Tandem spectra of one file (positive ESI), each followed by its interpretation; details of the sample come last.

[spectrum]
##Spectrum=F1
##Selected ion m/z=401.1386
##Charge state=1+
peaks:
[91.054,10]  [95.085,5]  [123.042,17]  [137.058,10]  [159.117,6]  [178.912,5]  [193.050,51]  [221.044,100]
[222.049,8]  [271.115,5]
Small ions: 159.117 C12H15+, 95.085 C7H11+, 91.054 C7H7+. Formula: undetermined. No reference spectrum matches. RT 373 s.

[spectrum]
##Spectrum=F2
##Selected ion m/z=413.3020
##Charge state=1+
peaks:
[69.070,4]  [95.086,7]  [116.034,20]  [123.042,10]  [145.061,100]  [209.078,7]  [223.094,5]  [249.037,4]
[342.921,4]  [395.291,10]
Ion C22H41N2O5+, likely [M+H]+ of C22H40N2O5; structure open. Likely class: Carboxylic acids and derivatives. Estimated probability 0.77. RT 377 s.
Peak formulas, by exact mass: 395.291 C22H39N2O4+ (loss of H2O); 145.061 C5H9N2O3+; 116.034 C4H6NO3+; 95.086 C7H11+; 69.070 C5H9+

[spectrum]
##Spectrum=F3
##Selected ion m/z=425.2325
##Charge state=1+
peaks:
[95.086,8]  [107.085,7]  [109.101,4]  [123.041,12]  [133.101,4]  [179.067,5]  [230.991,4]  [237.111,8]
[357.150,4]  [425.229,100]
Small ions: 133.101 C10H13+, 109.101 C8H13+, 107.085 C8H11+, 95.086 C7H11+. Formula: undetermined. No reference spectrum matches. RT 381 s.

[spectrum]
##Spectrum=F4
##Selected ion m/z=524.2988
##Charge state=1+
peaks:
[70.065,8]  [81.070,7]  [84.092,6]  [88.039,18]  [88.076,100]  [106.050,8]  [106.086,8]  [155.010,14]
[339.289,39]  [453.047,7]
Tentatively the lipid LPS 18:1 (C24H46NO9P, [M+H]+). Estimated probability 0.57. RT 382 s.
Peak formulas, by exact mass: 339.289 C21H39O3+ (loss of C3H8NO6P); 155.010 C3H8O5P+; 106.086 C4H12NO2+; 106.050 C3H8NO3+; 88.076 C4H10NO+; 88.039 C3H6NO2+; 81.070 C6H9+; 70.065 C4H8N+

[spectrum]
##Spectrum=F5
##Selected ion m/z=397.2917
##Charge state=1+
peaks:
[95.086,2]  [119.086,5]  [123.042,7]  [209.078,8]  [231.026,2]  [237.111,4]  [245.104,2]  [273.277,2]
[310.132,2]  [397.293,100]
Small ions: 119.086 C9H11+, 95.086 C7H11+. Formula: undetermined. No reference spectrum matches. RT 385 s.

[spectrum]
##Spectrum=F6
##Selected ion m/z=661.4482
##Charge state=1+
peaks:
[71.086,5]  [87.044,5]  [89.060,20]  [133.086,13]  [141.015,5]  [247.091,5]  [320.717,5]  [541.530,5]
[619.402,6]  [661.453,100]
Ion C33H66NaO11+, likely [M+Na]+ of C33H66O11; structure open. Likely class: Organooxygen compounds. Another ion of the same compound would help confirm this. Estimated probability 0.85. RT 395 s.
Peak formulas, by exact mass: 661.453 C33H66NaO11+ (precursor); 619.402 C30H60NaO11+ (loss of C3H6); 133.086 C6H13O3+; 89.060 C4H9O2+; 87.044 C4H7O2+; 71.086 C5H11+

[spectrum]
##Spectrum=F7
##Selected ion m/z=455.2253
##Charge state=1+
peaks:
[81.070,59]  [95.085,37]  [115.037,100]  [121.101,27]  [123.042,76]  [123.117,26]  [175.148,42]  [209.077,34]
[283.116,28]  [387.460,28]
Small ions: 123.117 C9H15+, 121.101 C9H13+, 95.085 C7H11+, 81.070 C6H9+. Formula: undetermined. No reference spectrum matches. RT 418 s.

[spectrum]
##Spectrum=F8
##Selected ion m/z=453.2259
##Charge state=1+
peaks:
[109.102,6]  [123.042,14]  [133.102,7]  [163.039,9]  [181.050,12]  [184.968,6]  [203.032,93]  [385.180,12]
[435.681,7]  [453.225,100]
Ion formula probably C25H34NaO6+. This scan alone may not settle the call. Estimated probability 0.77. RT 423 s.
Peak formulas, by exact mass: 453.225 C25H34NaO6+ (precursor); 203.032 C9H8NaO4+; 181.050 C9H9O4+; 163.039 C9H7O3+; 133.102 C10H13+; 123.042 C5H8NaO2+; 109.102 C8H13+

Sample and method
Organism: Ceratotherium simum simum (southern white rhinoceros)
Acquired on: Q Exactive
Run details: sex: male; method: C18 reverse phase, positive ESI, Q Exactive; material: feces; health: healthy; extract: methanol-water (1:1)
Dataset: SD Zoo - Rhino fecal samples 2019
Repository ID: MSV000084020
